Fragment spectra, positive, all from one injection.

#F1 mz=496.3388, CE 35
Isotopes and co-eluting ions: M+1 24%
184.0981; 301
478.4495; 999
Tentative composition C24H51NO7P+. This scan alone may not settle the call. Some main peaks are unassigned, so the spectrum may be mixed. Retention time: 89.9 min.

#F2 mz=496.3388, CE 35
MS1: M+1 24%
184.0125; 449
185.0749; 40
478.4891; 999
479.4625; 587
Tentative composition C24H51NO7P+. This scan alone may not settle the call. Some main peaks are unassigned, so the spectrum may be mixed. Retention time: 89.9 min.

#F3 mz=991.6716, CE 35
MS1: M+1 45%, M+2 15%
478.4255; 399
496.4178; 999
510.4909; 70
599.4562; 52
Tentatively the lipid LPC 16:0 (C24H50NO7P, [2M+H]+). Another ion of the same compound would help confirm this. Retention time: 89.9 min.
Fragment ions: 478.4255 = C30H56NO3+; 599.4562 = C31H69O6P2+

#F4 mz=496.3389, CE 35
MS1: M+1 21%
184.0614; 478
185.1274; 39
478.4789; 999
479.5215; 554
Tentative composition C24H51NO7P+. This scan alone may not settle the call. Some main peaks are unassigned, so the spectrum may be mixed. Retention time: 89.9 min.

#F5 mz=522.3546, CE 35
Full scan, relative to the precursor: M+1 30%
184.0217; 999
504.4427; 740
Tentative composition C26H53NO7P+. This scan alone may not settle the call. Some main peaks are unassigned, so the spectrum may be mixed. Retention time: 89.9 min.

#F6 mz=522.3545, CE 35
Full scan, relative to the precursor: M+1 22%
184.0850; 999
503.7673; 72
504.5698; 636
Tentative composition C26H53NO7P+. This scan alone may not settle the call. Retention time: 89.9 min.

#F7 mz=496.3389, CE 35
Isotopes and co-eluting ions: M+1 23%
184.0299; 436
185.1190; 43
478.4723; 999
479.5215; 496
Tentative composition C24H51NO7P+. This scan alone may not settle the call. Some main peaks are unassigned, so the spectrum may be mixed. Retention time: 90.0 min.

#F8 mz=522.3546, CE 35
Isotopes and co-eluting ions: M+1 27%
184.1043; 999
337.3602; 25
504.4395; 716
Tentative composition C26H53NO7P+. This scan alone may not settle the call. Some main peaks are unassigned, so the spectrum may be mixed. Retention time: 90.0 min.

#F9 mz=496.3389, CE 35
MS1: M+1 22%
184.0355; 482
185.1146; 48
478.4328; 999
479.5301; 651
Tentative composition C24H51NO7P+. This scan alone may not settle the call. Some main peaks are unassigned, so the spectrum may be mixed. Retention time: 90.0 min.

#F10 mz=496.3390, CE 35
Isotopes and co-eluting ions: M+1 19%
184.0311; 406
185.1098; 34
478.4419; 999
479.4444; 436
Tentative composition C24H51NO7P+. This scan alone may not settle the call. Some main peaks are unassigned, so the spectrum may be mixed. Retention time: 90.0 min.

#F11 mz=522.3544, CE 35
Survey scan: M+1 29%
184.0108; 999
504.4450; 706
Tentative composition C26H53NO7P+. This scan alone may not settle the call. Some main peaks are unassigned, so the spectrum may be mixed. Retention time: 90.0 min.

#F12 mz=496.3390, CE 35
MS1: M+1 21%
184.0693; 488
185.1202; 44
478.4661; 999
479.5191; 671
Tentative composition C24H51NO7P+. Some main peaks are unassigned, so the spectrum may be mixed. Retention time: 90.0 min.

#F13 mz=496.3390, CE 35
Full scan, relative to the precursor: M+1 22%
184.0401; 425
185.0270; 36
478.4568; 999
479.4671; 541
Tentative composition C24H51NO7P+. This scan alone may not settle the call. Some main peaks are unassigned, so the spectrum may be mixed. Retention time: 90.1 min.

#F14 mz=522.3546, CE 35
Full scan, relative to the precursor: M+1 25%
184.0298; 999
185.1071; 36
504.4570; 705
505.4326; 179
Tentative composition C26H53NO7P+. This scan alone may not settle the call. Retention time: 90.1 min.

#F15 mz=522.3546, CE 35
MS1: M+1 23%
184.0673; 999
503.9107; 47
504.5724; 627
Tentative composition C26H53NO7P+. This scan alone may not settle the call. Some main peaks are unassigned, so the spectrum may be mixed. Retention time: 90.1 min.

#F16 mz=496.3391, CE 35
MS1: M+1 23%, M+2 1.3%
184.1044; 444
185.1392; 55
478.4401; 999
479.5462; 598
Tentative composition C24H51NO7P+. This scan alone may not settle the call. Some main peaks are unassigned, so the spectrum may be mixed. Retention time: 90.1 min.

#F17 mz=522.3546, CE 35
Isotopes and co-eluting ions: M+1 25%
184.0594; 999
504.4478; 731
Tentative composition C26H53NO7P+. This scan alone may not settle the call. Retention time: 90.1 min.

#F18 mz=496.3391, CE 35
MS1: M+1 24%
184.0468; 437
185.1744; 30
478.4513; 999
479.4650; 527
Tentative composition C24H51NO7P+. This scan alone may not settle the call. Some main peaks are unassigned, so the spectrum may be mixed. Retention time: 90.1 min.

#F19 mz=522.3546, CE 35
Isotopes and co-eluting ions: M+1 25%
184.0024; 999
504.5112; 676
Tentative composition C26H53NO7P+. This scan alone may not settle the call. Retention time: 90.2 min.

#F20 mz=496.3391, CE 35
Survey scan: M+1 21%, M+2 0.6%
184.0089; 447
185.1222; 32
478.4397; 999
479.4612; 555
Tentative composition C24H51NO7P+. This scan alone may not settle the call. Some main peaks are unassigned, so the spectrum may be mixed. Retention time: 90.2 min.

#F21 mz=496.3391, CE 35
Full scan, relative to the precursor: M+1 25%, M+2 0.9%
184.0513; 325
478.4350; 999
Tentative composition C24H51NO7P+. This scan alone may not settle the call. Some main peaks are unassigned, so the spectrum may be mixed. Retention time: 90.2 min.

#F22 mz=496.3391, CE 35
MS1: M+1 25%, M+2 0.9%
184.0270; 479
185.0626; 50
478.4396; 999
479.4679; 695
Tentative composition C24H51NO7P+. This scan alone may not settle the call. Some main peaks are unassigned, so the spectrum may be mixed. Retention time: 90.2 min.

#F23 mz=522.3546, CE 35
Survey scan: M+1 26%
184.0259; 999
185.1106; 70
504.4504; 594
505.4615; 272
Tentative composition C26H53NO7P+. This scan alone may not settle the call. Retention time: 90.2 min.

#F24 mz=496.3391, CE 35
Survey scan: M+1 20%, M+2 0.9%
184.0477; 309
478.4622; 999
Tentative composition C24H51NO7P+. This scan alone may not settle the call. Some main peaks are unassigned, so the spectrum may be mixed. Retention time: 90.2 min.

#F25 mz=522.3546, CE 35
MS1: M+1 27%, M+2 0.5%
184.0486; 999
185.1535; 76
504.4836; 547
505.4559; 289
Tentative composition C26H53NO7P+. This scan alone may not settle the call. Retention time: 90.2 min.
Fragment ions: 185.1535 = C11H21O2+

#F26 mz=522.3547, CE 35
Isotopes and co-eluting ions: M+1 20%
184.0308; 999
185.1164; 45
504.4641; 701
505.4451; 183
Tentative composition C26H53NO7P+. Class: Glycerophospholipids. Retention time: 90.2 min.
Fragment ions: 185.1164 = C10H17O3+

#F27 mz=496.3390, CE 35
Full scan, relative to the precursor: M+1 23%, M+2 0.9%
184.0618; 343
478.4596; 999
Tentative composition C24H51NO7P+. This scan alone may not settle the call. Some main peaks are unassigned, so the spectrum may be mixed. Retention time: 90.3 min.

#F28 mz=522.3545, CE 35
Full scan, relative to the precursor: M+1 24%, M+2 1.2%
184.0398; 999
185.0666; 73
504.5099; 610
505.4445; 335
Tentative composition C26H53NO7P+. This scan alone may not settle the call. Retention time: 90.3 min.

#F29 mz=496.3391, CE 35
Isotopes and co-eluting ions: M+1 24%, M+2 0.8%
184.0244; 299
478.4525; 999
Tentative composition C24H51NO7P+. This scan alone may not settle the call. Some main peaks are unassigned, so the spectrum may be mixed. Retention time: 90.3 min.

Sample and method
Listed for the study as a whole: Petroselinum crispum, blank sample
Instrument: LTQ-FT (Thermo Fisher Scientific)
Run details: tissue: root; organism: Petroselinum crispum; treatment: cultivation shelf grown
Dataset: LC-MS analysis of parsley
